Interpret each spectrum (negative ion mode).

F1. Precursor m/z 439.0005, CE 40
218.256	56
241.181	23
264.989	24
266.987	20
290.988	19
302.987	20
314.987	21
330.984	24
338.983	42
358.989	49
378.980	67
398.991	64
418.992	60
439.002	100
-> Mass differences fit HF to 418.992, C2H4O2 to 378.980. No formula scored well. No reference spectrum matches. The spectrum may be mixed. Eluted at 6.7 min.

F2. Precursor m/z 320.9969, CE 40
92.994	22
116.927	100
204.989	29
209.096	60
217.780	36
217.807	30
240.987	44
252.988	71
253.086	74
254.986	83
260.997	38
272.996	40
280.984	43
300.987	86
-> Likely metal adduct ion. The spectrum may be mixed. Eluted at 6.7 min.

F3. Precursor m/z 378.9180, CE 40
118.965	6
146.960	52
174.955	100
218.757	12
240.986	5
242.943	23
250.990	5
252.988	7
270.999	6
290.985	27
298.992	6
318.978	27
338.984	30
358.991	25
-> Likely inorganic or metal-containing ion. This scan alone may not settle the call. The spectrum may be mixed. Eluted at 6.7 min.

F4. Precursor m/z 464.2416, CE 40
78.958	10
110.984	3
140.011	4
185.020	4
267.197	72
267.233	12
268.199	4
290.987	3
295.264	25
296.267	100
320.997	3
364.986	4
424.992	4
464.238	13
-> Best ion formula, uncertain: C21H39NO8P-. This ion alone may not settle the call. The spectrum may be mixed. Eluted at 6.7 min.
Peaks: 78.958 O3P-; 267.197 C16H27O3-; 267.233 C17H31O2-; 295.264 C19H35O2-; 464.238 precursor

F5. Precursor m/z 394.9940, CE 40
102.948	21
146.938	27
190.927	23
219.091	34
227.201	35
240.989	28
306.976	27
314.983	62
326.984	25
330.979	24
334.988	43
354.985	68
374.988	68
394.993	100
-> Mass differences fit HF to 374.988, CH2O2 + H2O to 330.979. No formula scored well. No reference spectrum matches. The spectrum may be mixed. Eluted at 6.7 min.

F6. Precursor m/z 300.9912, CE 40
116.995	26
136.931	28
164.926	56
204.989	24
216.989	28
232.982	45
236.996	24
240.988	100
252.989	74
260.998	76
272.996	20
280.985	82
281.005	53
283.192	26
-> Mass differences fit HF to 280.985, CH4S to 252.989. Formula candidates: C10H6FN2O6S- 0.47. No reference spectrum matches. The spectrum may be mixed. Eluted at 6.7 min.

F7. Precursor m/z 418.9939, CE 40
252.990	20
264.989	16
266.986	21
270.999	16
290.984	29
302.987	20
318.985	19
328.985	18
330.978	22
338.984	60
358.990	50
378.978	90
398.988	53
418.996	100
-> Likely metal adduct ion. The spectrum may be mixed. Eluted at 6.7 min.

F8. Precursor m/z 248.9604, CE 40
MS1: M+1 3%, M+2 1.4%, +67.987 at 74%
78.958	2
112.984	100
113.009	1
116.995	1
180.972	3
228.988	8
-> Probably not a sample metabolite as such: salt cluster ion, C4O4F6Na-. Eluted at 6.7 min.

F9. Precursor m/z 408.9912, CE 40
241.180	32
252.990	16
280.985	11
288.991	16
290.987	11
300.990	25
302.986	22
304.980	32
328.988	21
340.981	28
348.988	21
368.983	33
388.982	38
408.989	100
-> Mass differences fit HF to 388.982. No formula scored well. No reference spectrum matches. The spectrum may be mixed. Eluted at 6.7 min.

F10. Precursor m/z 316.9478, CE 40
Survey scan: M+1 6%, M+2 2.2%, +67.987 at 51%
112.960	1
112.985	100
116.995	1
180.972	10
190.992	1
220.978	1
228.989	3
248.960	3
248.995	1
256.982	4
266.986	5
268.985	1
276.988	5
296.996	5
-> Likely inorganic or metal-containing ion. Eluted at 6.7 min.

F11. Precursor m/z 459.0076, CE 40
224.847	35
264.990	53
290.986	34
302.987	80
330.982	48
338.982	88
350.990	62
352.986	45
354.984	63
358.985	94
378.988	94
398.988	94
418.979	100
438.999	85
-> Mass differences fit HF to 438.999, C2H4O2 to 398.988. No formula scored well. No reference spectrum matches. The spectrum may be mixed. Eluted at 6.7 min.

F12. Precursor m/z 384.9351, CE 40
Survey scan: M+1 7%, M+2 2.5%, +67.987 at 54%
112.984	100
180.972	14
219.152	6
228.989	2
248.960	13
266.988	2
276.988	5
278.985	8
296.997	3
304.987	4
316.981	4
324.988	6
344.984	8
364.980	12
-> Probably not a sample metabolite as such: salt cluster ion, C6O6F9Na2-. Eluted at 6.7 min.

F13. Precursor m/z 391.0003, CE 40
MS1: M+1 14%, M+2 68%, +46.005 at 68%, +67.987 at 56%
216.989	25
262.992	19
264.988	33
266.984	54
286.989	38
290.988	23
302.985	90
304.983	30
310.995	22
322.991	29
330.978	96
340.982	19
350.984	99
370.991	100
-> Mass differences fit HF to 370.991, C2H4O2 to 330.978. No formula scored well. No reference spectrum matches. Eluted at 6.7 min.

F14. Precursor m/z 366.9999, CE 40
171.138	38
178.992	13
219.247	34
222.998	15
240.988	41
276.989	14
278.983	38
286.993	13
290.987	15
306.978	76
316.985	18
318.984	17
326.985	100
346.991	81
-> Mass differences fit HF to 346.991, C2H4O2 to 306.978. No formula scored well. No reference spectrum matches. The spectrum may be mixed. Eluted at 6.7 min.

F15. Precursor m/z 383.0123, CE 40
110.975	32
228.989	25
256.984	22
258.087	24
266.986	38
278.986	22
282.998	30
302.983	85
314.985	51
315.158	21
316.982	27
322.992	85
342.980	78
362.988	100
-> Mass differences fit C2H4O2 to 322.992. Formula candidates: C20H12ClO4S- 0.14. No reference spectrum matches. The spectrum may be mixed. Eluted at 6.7 min.

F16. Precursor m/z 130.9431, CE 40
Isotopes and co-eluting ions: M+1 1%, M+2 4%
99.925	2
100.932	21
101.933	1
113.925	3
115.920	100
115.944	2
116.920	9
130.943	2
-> Likely inorganic or metal-containing ion. Eluted at 6.8 min.

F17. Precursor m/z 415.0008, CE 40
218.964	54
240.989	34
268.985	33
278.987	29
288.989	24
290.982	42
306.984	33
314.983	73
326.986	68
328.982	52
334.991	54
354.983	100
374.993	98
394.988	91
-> Likely inorganic or metal-containing ion. This scan alone may not settle the call. The spectrum may be mixed. Eluted at 6.8 min.

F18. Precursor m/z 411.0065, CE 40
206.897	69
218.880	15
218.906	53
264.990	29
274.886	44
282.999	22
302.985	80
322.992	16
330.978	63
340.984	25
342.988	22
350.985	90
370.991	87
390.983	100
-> Likely inorganic or metal-containing ion. This scan alone may not settle the call. The spectrum may be mixed. Eluted at 6.8 min.

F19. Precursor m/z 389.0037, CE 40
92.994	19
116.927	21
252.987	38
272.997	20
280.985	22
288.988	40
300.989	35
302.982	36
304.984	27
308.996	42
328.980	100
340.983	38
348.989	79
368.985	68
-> Likely inorganic or metal-containing ion. This scan alone may not settle the call. The spectrum may be mixed. Eluted at 6.8 min.

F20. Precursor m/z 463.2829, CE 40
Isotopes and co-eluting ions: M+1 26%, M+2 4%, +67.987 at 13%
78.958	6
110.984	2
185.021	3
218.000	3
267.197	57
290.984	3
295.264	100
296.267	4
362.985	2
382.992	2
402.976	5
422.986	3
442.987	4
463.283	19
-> C23H44O7P-; most likely C23H45O7P as [M-H]-. No structure assigned. Eluted at 6.8 min.
Peaks: 78.958 O3P-; 267.197 C16H27O3-; 295.264 C19H35O2-; 463.283 precursor

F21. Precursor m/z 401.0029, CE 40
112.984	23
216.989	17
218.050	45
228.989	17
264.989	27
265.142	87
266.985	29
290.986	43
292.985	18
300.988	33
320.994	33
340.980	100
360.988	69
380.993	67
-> Mass differences fit HF to 380.993, C2H4O2 to 340.980. No formula scored well. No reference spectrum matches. The spectrum may be mixed. Eluted at 6.8 min.

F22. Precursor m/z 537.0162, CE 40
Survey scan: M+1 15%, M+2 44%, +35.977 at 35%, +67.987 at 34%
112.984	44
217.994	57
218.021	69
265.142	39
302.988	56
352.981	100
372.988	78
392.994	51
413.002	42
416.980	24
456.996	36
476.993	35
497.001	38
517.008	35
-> Mass differences fit HF to 517.008, C2H4O2 to 476.993. No formula scored well. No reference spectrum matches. Eluted at 6.8 min.

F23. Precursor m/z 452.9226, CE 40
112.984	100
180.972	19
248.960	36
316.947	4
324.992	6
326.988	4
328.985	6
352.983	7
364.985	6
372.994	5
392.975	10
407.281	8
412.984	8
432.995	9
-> Likely inorganic or metal-containing ion. The spectrum may be mixed. Eluted at 6.8 min.

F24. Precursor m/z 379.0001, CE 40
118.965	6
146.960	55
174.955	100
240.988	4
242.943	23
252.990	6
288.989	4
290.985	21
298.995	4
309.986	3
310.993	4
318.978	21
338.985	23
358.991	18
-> Likely inorganic or metal-containing ion. The spectrum may be mixed. Eluted at 6.8 min.

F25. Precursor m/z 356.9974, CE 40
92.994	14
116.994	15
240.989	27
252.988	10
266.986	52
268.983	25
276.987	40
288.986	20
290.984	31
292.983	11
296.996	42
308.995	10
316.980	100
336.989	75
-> Mass differences fit HF to 336.989. No formula scored well. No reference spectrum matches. The spectrum may be mixed. Eluted at 6.8 min.

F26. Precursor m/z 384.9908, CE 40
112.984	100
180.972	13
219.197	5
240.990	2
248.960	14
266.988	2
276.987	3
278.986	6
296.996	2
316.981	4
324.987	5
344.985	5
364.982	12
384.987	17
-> Likely inorganic or metal-containing ion. This scan alone may not settle the call. The spectrum may be mixed. Eluted at 6.8 min.

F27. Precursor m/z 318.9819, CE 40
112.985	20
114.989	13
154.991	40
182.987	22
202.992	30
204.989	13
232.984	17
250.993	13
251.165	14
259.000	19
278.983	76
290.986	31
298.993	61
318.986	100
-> Mass differences fit CO to 290.986. No formula scored well. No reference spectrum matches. The spectrum may be mixed. Eluted at 6.8 min.

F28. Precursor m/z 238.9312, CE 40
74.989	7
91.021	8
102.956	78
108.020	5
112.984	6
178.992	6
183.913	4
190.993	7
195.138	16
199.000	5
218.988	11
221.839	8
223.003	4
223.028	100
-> Probably not a sample metabolite as such: salt cluster ion, C3H3O6ClNa3-. The spectrum may be mixed. Eluted at 6.8 min.

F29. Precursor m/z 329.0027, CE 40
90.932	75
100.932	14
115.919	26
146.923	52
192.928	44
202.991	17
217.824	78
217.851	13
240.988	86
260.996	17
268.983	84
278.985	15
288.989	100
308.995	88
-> Mass differences fit HF to 308.995, C2H4O2 to 268.983. No formula scored well. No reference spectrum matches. The spectrum may be mixed. Eluted at 6.8 min.

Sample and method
Source: Edwardsiella tarda
Acquired on: Agilent 6470A
Preparation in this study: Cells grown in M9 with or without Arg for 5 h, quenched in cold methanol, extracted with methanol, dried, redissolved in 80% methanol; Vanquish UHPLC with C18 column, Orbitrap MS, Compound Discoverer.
Strain: ATCC 15947
Material: Bacterial cells
Medium: M9 minimal medium
Treatment: exogenous L-arginine
Time: 5 h
Title: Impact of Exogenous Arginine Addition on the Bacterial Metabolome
